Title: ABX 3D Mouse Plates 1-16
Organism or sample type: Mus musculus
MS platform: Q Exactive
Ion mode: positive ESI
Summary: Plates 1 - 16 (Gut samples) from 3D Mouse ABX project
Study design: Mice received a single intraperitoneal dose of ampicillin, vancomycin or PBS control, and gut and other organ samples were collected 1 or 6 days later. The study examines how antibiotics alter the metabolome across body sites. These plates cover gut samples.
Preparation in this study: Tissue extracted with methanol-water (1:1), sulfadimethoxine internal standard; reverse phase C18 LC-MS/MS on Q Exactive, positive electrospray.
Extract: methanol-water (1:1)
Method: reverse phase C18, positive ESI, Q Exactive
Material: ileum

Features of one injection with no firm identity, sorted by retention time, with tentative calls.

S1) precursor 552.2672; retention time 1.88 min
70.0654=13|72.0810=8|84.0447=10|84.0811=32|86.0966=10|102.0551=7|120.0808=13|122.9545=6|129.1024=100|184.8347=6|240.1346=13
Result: Low-mass fragments fit 120.0808 C8H10N+, 102.0551 C4H8NO2+, 86.0966 C5H12N+, 84.0811 C5H10N+, 84.0447 C4H6NO+, 72.0810 C4H10N+, 70.0654 C4H8N+.

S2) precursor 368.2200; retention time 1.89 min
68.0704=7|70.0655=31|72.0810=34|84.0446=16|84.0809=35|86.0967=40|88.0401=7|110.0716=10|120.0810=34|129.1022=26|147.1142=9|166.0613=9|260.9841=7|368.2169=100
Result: Low-mass fragments fit 120.0810 C8H10N+, 110.0716 C5H8N3+, 88.0401 C3H6NO2+, 86.0967 C5H12N+, 84.0809 C5H10N+, 84.0446 C4H6NO+, 72.0810 C4H10N+, 70.0655 C4H8N+.

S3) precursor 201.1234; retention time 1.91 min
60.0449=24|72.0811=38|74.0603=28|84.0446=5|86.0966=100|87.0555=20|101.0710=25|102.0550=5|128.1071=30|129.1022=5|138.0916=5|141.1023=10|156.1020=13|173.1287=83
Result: Ion C9H17N2O3+, likely [M+H]+ of C9H16N2O3; structure open. Likely class: Carboxylic acids and derivatives.
Candidates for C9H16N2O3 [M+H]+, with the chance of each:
29% Cyclo-(Ile-Ser), CCC(C)C1NC(=O)C(CO)NC1=O
19% CC(C)CC1N=C(O)C(CO)N=C1O
52% something else
Fragment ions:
173.1287 C8H17N2O2+ (loss of CO)
156.1020 C8H14NO2+ (loss of CH3NO)
141.1023 C7H13N2O+ (loss of C2H4O2)
138.0916 C8H12NO+ (loss of CH5NO2)
128.1071 C7H14NO+ (loss of C2H3NO2)
102.0550 C4H8NO2+ (loss of C5H9NO)
101.0710 C4H9N2O+ (loss of C5H8O2)
87.0555 C3H7N2O+ (loss of C6H10O2)
86.0966 C5H12N+ (loss of C4H5NO3)
84.0446 C4H6NO+ (loss of C5H11NO2)
74.0603 C3H8NO+ (loss of C6H9NO2)
72.0811 C4H10N+ (loss of C5H7NO3)
60.0449 C2H6NO+ (loss of C7H11NO2)

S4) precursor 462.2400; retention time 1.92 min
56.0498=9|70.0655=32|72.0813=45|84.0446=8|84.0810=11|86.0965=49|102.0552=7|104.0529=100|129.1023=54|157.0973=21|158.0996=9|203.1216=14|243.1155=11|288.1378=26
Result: Ion formula probably C19H36N5O6S+.
Fragment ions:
288.1378 C12H22N3O3S+ (loss of C7H14N2O3)
203.1216 C9H19N2OS+
157.0973 C7H13N2O2+
104.0529 C4H10NS+
102.0552 C4H8NO2+
86.0965 C5H12N+
84.0810 C5H10N+
84.0446 C4H6NO+
72.0813 C4H10N+
70.0655 C4H8N+
56.0498 C3H6N+

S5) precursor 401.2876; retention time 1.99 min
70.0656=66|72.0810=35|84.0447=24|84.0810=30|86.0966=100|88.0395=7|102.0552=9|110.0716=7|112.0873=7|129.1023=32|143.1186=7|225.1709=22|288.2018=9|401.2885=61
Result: [M+H]+ of C18H36N6O4; a weak lead is Arg-Ile-Leu, CCC(C)C(NC(=O)C(N)CCCN=C(N)N)C(=O)NC(CC(C)C)C(=O)O or something close to it.
Fragment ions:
401.2885 precursor
225.1709 C11H21N4O+ (loss of C7H16N2O3)
143.1186 C7H15N2O+
112.0873 C5H10N3+
110.0716 C5H8N3+
102.0552 C4H8NO2+
88.0395 C3H6NO2+
86.0966 C5H12N+
84.0810 C5H10N+
84.0447 C4H6NO+
72.0810 C4H10N+
70.0656 C4H8N+

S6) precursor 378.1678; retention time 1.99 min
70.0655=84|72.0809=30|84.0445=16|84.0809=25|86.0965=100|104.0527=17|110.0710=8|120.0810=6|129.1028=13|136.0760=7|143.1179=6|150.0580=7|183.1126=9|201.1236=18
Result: Ion C15H28N3O6S+, likely [M+H]+ of C15H27N3O6S; structure open. Likely class: Polypeptides.
Candidates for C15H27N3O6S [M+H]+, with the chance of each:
7% Ile-Asp-Met, CCC(C)C(N)C(=O)NC(CC(=O)O)C(=O)NC(CCSC)C(=O)O
4% Leu-Asp-Met, CSCCC(NC(=O)C(CC(=O)O)NC(=O)C(N)CC(C)C)C(=O)O
89% something else
Fragment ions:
201.1236 C9H17N2O3+ (loss of C6H11NO3S)
183.1126 C9H15N2O2+ (loss of C6H13NO4S)
150.0580 C5H12NO2S+
143.1179 C7H15N2O+
136.0760 C8H10NO+
120.0810 C8H10N+
110.0710 C5H8N3+
104.0527 C4H10NS+
86.0965 C5H12N+
84.0809 C5H10N+
84.0445 C4H6NO+
72.0809 C4H10N+
70.0655 C4H8N+

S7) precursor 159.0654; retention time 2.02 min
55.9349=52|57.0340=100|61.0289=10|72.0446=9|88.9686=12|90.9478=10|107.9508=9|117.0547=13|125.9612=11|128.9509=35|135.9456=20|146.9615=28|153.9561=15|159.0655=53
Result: Ion formula probably C7H11O4+.

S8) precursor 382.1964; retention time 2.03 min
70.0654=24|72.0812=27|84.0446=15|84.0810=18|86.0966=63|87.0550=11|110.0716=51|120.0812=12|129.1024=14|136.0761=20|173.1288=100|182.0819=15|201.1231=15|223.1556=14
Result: Ion C18H28N3O6+, likely [M+H]+ of C18H27N3O6; structure open. Likely class: Polypeptides.
Candidates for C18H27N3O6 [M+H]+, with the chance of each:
30% Ser-Leu-Tyr, CC(C)CC(NC(=O)C(N)CO)C(=O)NC(Cc1ccc(O)cc1)C(=O)O
12% Ser-Ile-Tyr, CCC(C)C(NC(=O)C(N)CO)C(=O)NC(Cc1ccc(O)cc1)C(=O)O
58% something else
Fragment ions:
201.1231 C9H17N2O3+ (loss of C9H11NO3)
182.0819 C9H12NO3+
173.1288 C8H17N2O2+
136.0761 C8H10NO+
120.0812 C8H10N+
110.0716 C5H8N3+
87.0550 C3H7N2O+
86.0966 C5H12N+
84.0810 C5H10N+
84.0446 C4H6NO+
72.0812 C4H10N+
70.0654 C4H8N+

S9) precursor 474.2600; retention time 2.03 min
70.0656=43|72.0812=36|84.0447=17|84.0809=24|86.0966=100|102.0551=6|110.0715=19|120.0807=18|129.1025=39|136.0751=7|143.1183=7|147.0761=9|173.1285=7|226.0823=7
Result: Low-mass fragments fit 147.0761 C5H11N2O3+, 143.1183 C7H15N2O+, 120.0807 C8H10N+, 110.0715 C5H8N3+, 102.0551 C4H8NO2+, 86.0966 C5H12N+, 84.0809 C5H10N+, 84.0447 C4H6NO+, 72.0812 C4H10N+, 70.0656 C4H8N+. Ranked ion formulas (unconfirmed): C25H36N3O6+ (94% of fragment height).

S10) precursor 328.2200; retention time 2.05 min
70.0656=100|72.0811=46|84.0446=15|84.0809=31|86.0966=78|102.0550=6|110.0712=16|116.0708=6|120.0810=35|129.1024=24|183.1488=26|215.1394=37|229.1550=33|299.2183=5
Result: Low-mass fragments fit 120.0810 C8H10N+, 116.0708 C5H10NO2+, 110.0712 C5H8N3+, 102.0550 C4H8NO2+, 86.0966 C5H12N+, 84.0809 C5H10N+, 84.0446 C4H6NO+, 72.0811 C4H10N+, 70.0656 C4H8N+.

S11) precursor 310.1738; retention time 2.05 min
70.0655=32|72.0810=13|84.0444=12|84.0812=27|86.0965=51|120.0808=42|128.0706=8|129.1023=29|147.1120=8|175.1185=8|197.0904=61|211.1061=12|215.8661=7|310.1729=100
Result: Ion C13H25N3NaO4+, likely [M+Na]+ of C13H25N3O4; structure open.
Candidates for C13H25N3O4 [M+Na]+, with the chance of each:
12% Ile-Gly-Val, CCC(C)C(N)C(=O)NCC(=O)NC(C(=O)O)C(C)C
88% something else
Fragment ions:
310.1729 precursor
211.1061 C8H16N2NaO3+ (loss of C5H9NO)
197.0904 C7H14N2NaO3+ (loss of C6H11NO)
128.0706 C6H10NO2+ (loss of C7H15N2NaO2)
120.0808 C8H10N+ (loss of C5H15N2NaO4)
86.0965 C5H12N+
84.0812 C5H10N+
84.0444 C4H6NO+
72.0810 C4H10N+
70.0655 C4H8N+

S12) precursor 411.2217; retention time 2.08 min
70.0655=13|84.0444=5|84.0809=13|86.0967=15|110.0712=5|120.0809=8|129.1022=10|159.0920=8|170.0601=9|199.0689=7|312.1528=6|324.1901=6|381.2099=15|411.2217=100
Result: Low-mass fragments fit 159.0920 C10H11N2+, 120.0809 C8H10N+, 110.0712 C5H8N3+, 86.0967 C5H12N+, 84.0809 C5H10N+, 84.0444 C4H6NO+, 70.0655 C4H8N+. Ranked ion formulas (unconfirmed): C23H31N4OS+ (91% of fragment height).

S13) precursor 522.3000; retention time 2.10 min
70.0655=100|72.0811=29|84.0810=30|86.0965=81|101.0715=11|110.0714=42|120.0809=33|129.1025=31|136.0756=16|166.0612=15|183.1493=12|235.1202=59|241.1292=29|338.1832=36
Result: Low-mass fragments fit 120.0809 C8H10N+, 110.0714 C5H8N3+, 101.0715 C4H9N2O+, 86.0965 C5H12N+, 84.0810 C5H10N+, 72.0811 C4H10N+, 70.0655 C4H8N+. Ranked ion formulas (unconfirmed): C27H44N3O5S+ (91% of fragment height).

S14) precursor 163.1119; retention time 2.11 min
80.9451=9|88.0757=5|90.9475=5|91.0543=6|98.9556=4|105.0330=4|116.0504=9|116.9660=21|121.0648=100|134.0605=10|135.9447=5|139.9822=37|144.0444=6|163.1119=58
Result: Ion C11H15O+, likely [M+H]+ of C11H14O; structure open.
Candidates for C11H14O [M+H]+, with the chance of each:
44% 4'-Isopropylacetophenone, CC(=O)c1ccc(C(C)C)cc1
56% something else
Fragment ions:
163.1119 precursor
121.0648 C8H9O+ (loss of C3H6)
105.0330 C7H5O+ (loss of C4H10)
91.0543 C7H7+ (loss of C4H8O)

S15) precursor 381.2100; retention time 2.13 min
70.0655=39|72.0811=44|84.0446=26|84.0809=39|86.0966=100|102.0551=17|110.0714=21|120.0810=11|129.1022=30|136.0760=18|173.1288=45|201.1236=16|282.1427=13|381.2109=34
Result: Ion formula probably C16H30N4NaO5+. Another ion of the same compound would help confirm this.
Fragment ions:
381.2109 precursor
282.1427 C11H21N3NaO4+ (loss of C5H9NO)
201.1236 C9H17N2O3+ (loss of C7H13N2NaO2)
173.1288 C8H17N2O2+
136.0760 C8H10NO+
120.0810 C8H10N+
110.0714 C5H8N3+
102.0551 C4H8NO2+
86.0966 C5H12N+
84.0809 C5H10N+
84.0446 C4H6NO+
72.0811 C4H10N+
70.0655 C4H8N+

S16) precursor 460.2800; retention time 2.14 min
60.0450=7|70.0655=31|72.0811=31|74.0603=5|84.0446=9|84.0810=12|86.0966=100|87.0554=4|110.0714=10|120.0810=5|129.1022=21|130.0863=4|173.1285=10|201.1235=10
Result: Low-mass fragments fit 110.0714 C5H8N3+, 86.0966 C5H12N+, 84.0810 C5H10N+, 84.0446 C4H6NO+, 72.0811 C4H10N+, 70.0655 C4H8N+, 60.0450 C2H6NO+. Ranked ion formulas (unconfirmed): C25H38N3O5+ (100% of fragment height).

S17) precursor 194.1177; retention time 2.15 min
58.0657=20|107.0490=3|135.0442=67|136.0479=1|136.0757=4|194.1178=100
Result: Tentatively (4-carboxyphenyl)methyl-trimethylazanium, C[N+](C)(C)Cc1ccc(C(=O)O)cc1 (C11H16NO2, [M]+).
Candidates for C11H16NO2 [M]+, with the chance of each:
58% (4-carboxyphenyl)methyl-trimethylazanium, C[N+](C)(C)Cc1ccc(C(=O)O)cc1
6% (3-carboxyphenyl)methyl-trimethylazanium, C[N+](C)(C)Cc1cccc(C(=O)O)c1
36% something else
Fragment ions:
194.1178 precursor
136.0757 C8H10NO+ (loss of C3H6O)
135.0442 C8H7O2+ (loss of C3H9N)
107.0490 C7H7O+ (loss of C4H9NO)
58.0657 C3H8N+ (loss of C8H8O2)

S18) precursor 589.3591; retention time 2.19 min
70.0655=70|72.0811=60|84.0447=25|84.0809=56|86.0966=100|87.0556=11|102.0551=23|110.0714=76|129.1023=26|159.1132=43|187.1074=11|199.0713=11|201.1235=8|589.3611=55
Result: Low-mass fragments fit 159.1132 C7H15N2O2+, 110.0714 C5H8N3+, 102.0551 C4H8NO2+, 87.0556 C3H7N2O+, 86.0966 C5H12N+, 84.0809 C5H10N+, 84.0447 C4H6NO+, 72.0811 C4H10N+, 70.0655 C4H8N+. Ranked ion formulas (unconfirmed): C31H49N4O7+ (97% of fragment height).

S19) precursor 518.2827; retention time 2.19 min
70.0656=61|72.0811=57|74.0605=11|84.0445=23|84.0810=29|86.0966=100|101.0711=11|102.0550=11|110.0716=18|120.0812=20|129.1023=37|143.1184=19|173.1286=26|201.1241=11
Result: Ion C22H40N5O9+, likely [M+H]+ of C22H39N5O9; structure open. This scan alone may not settle the call.
Fragment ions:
201.1241 C9H17N2O3+
173.1286 C8H17N2O2+
143.1184 C7H15N2O+
120.0812 C8H10N+
110.0716 C5H8N3+
102.0550 C4H8NO2+
101.0711 C4H9N2O+
86.0966 C5H12N+
84.0810 C5H10N+
84.0445 C4H6NO+
74.0605 C3H8NO+
72.0811 C4H10N+
70.0656 C4H8N+

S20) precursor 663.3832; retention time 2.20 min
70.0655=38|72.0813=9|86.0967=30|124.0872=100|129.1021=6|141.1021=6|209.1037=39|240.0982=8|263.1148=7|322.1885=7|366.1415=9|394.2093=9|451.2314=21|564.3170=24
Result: Low-mass fragments fit 124.0872 C6H10N3+, 86.0967 C5H12N+, 72.0813 C4H10N+, 70.0655 C4H8N+.

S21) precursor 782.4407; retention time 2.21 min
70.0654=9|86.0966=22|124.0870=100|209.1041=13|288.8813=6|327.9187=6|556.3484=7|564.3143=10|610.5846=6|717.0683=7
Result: Ion formula probably C35H60N9O11+. This scan alone may not settle the call.
Fragment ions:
209.1041 C9H13N4O2+
124.0870 C6H10N3+
86.0966 C5H12N+
70.0654 C4H8N+

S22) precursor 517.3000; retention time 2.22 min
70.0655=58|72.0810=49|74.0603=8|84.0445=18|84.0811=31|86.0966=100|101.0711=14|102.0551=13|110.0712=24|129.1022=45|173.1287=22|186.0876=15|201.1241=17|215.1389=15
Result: Ion formula probably C22H41N6O8+. This scan alone may not settle the call.
Fragment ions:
215.1389 C10H19N2O3+
201.1241 C9H17N2O3+
186.0876 C7H12N3O3+
173.1287 C8H17N2O2+
110.0712 C5H8N3+
102.0551 C4H8NO2+
101.0711 C4H9N2O+
86.0966 C5H12N+
84.0811 C5H10N+
84.0445 C4H6NO+
74.0603 C3H8NO+
72.0810 C4H10N+
70.0655 C4H8N+

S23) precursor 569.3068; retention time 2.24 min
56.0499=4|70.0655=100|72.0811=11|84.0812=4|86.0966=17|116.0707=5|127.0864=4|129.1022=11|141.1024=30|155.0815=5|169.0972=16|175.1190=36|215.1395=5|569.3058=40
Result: Ion C24H41N8O8+, likely [M+H]+ of C24H40N8O8; structure open. This scan alone may not settle the call.
Candidates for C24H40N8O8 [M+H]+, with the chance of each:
12% CC(N)C(=O)N1CCCC1C(=O)N1CCCC1C(=O)NC(CCC(=O)O)C(=O)NC(CCCNC(=N)N)C(=O)O (in silico)
88% something else
Fragment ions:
569.3058 precursor
215.1395 C10H19N2O3+
175.1190 C6H15N4O2+
169.0972 C8H13N2O2+
155.0815 C7H11N2O2+
141.1024 C7H13N2O+
127.0864 C6H11N2O+
116.0707 C5H10NO2+
86.0966 C5H12N+
84.0812 C5H10N+
72.0811 C4H10N+
70.0655 C4H8N+
56.0499 C3H6N+

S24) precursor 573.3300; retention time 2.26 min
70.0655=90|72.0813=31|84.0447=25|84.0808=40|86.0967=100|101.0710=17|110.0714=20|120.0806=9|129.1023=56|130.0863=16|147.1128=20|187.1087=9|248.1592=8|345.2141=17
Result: Low-mass fragments fit 147.1128 C6H15N2O2+, 130.0863 C6H12NO2+, 120.0806 C8H10N+, 110.0714 C5H8N3+, 101.0710 C4H9N2O+, 86.0967 C5H12N+, 84.0808 C5H10N+, 84.0447 C4H6NO+, 72.0813 C4H10N+, 70.0655 C4H8N+.

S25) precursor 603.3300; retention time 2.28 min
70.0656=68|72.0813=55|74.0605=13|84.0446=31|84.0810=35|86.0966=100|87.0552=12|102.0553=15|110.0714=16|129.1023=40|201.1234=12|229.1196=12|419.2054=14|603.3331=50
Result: Low-mass fragments fit 110.0714 C5H8N3+, 102.0553 C4H8NO2+, 87.0552 C3H7N2O+, 86.0966 C5H12N+, 84.0810 C5H10N+, 84.0446 C4H6NO+, 74.0605 C3H8NO+, 72.0813 C4H10N+, 70.0656 C4H8N+.

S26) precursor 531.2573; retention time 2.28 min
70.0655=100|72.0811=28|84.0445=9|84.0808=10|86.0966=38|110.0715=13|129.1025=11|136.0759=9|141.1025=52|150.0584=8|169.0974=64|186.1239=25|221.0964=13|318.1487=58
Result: Ion formula probably C22H39N6O7S+.
Candidates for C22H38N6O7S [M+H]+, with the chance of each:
17% CSCCC(NC(=O)C(C)NC(=O)C1CCCN1C(=O)C(NC(=O)C(N)CC(N)=O)C(C)C)C(=O)O (in silico)
83% something else
Fragment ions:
186.1239 C8H16N3O2+
169.0974 C8H13N2O2+
150.0584 C5H12NO2S+
141.1025 C7H13N2O+
136.0759 C8H10NO+
110.0715 C5H8N3+
86.0966 C5H12N+
84.0808 C5H10N+
84.0445 C4H6NO+
72.0811 C4H10N+
70.0655 C4H8N+

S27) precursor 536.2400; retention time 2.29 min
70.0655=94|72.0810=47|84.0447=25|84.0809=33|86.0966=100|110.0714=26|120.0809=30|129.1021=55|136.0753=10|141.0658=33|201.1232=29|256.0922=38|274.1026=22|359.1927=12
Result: Ion C21H38N5O9S+, likely [M+H]+ of C21H37N5O9S; structure open.
Candidates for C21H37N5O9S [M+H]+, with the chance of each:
16% CCC(C)C(NC(=O)C(CC(=O)O)NC(=O)C(NC(=O)CN)C(C)O)C(=O)NC(CCSC)C(=O)O (in silico)
84% something else
Fragment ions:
359.1927 C15H27N4O6+ (loss of C6H11NO3S)
201.1232 C9H17N2O3+
141.0658 C6H9N2O2+
136.0753 C8H10NO+
120.0809 C8H10N+
110.0714 C5H8N3+
86.0966 C5H12N+
84.0809 C5H10N+
84.0447 C4H6NO+
72.0810 C4H10N+
70.0655 C4H8N+

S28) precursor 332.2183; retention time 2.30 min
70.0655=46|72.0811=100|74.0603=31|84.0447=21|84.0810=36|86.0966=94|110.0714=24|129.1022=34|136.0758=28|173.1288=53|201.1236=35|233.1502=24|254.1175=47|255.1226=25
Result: Ion C15H30N3O5+, likely [M+H]+ of C15H29N3O5; structure open.
Candidates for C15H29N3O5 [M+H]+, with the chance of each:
10% Val-Thr-Ile, CCC(C)C(NC(=O)C(NC(=O)C(N)C(C)C)C(C)O)C(=O)O
90% something else
Fragment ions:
233.1502 C10H21N2O4+ (loss of C5H9NO)
201.1236 C9H17N2O3+ (loss of C6H13NO2)
173.1288 C8H17N2O2+ (loss of C7H13NO3)
136.0758 C8H10NO+ (loss of C7H20N2O4)
110.0714 C5H8N3+
86.0966 C5H12N+
84.0810 C5H10N+
84.0447 C4H6NO+
74.0603 C3H8NO+
72.0811 C4H10N+
70.0655 C4H8N+

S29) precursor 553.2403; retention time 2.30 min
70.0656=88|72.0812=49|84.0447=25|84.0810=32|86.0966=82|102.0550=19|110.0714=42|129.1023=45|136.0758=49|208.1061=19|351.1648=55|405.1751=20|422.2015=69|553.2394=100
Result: Low-mass fragments fit 136.0758 C8H10NO+, 110.0714 C5H8N3+, 102.0550 C4H8NO2+, 86.0966 C5H12N+, 84.0810 C5H10N+, 84.0447 C4H6NO+, 72.0812 C4H10N+, 70.0656 C4H8N+. Ranked ion formulas (unconfirmed): C26H37N2O11+ (94% of fragment height).
